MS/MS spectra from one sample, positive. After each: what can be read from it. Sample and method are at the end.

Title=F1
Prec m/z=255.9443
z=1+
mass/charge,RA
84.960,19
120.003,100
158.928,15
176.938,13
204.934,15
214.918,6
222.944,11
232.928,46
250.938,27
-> Likely inorganic or metal-containing ion. tR 15 s.

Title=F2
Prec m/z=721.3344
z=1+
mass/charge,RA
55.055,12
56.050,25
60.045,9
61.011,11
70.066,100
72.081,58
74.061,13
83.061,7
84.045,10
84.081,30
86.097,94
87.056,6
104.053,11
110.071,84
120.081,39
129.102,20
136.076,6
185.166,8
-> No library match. No confident formula. tR 235 s.

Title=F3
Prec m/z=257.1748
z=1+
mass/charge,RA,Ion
55.055,9,C4H7+
58.905,5,
67.055,5,C5H7+
69.070,87,C5H9+
71.087,5,
81.070,5,C6H9+
82.979,6,
83.086,19,C6H11+
95.086,7,C7H11+
97.101,62,C7H13+
107.086,15,C8H11+
125.096,53,C8H13O+
132.057,21,C9H8O+•
140.069,39,
171.101,7,C9H15O3+
189.112,62,C9H17O4+
216.087,7,
257.175,100,C14H25O4+ precursor
-> Likely formula C14H24O4 ([M+H]+, ion C14H25O4+). tR 231 s.
Chance of each structure for C14H24O4 [M+H]+: 1,7-dioxacyclohexadecane-8,16-dione, O=C1CCCCCCCC(=O)OCCCCCO1, p=0.30; 3,3-dimethyl-1,5-dioxacyclotetradecane-6,14-dione, CC1(C)COC(=O)CCCCCCCC(=O)OC1, p=0.24; none of these, p=0.46

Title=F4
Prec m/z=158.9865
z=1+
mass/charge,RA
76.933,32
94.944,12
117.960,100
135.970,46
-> Likely inorganic or metal-containing ion. tR 325 s.

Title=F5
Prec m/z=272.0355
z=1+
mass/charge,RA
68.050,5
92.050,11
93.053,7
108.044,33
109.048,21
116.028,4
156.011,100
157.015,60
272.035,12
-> Likely sulfamethizole, Cc1nnc(NS(=O)(=O)c2ccc(N)cc2)s1 (C9H10N4O2S2, [M+H]+). Class: Benzene and substituted derivatives. The selected precursor is its M+1 isotope peak. tR 140 s.

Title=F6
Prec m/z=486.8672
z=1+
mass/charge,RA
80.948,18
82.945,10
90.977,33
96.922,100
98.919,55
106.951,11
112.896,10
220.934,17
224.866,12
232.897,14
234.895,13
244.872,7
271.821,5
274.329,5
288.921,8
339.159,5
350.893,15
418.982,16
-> Likely inorganic or metal-containing ion. tR 15 s.

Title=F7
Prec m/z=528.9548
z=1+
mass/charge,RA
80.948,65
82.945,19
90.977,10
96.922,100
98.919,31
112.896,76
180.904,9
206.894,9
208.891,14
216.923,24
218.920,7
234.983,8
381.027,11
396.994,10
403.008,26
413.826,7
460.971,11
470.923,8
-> Likely inorganic or metal-containing ion. tR 17 s.

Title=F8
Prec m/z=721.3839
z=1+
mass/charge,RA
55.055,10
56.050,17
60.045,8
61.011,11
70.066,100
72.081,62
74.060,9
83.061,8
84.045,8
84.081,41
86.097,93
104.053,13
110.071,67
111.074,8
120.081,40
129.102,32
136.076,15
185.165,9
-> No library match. No confident formula. tR 235 s.

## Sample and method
Species: Homo sapiens
Mass spectrometer: Q Exactive
Material: blood plasma
Time: 14 days before diet
Treatment: Rox diet
Clinical group: rheumatoid arthritis
Dataset: Pilot Data - Human Rheumatoid arthritis
